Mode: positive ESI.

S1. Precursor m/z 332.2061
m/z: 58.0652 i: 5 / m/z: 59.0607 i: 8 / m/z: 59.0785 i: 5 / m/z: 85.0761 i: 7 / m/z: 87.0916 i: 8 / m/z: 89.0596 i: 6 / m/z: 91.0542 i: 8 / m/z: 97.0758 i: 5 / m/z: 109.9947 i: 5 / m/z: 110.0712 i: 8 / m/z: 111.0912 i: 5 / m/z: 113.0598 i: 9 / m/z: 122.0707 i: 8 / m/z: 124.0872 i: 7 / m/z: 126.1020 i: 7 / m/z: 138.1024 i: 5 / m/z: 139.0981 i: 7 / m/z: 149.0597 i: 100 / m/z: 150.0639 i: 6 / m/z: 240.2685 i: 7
Low-mass fragments fit 139.0981 C6H11N4+, 138.1024 C7H12N3+, 124.0872 C6H10N3+, 122.0707 C6H8N3+, 113.0598 C6H9O2+, 110.0712 C5H8N3+, 97.0758 C5H9N2+, 91.0542 C7H7+, 89.0596 C4H9O2+, 87.0916 C4H11N2+, 85.0761 C4H9N2+, 59.0607 C2H7N2+, 58.0652 C3H8N+. Candidate ion formulas, none certain: C16H30NO6+ (35% of fragment height). Retention 612 s.

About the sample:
Source given for the study: built environment
Mass spectrometer: Q Exactive
Extract: 50% ethanol
Method: C18 positive ESI Q Exactive Plus
Data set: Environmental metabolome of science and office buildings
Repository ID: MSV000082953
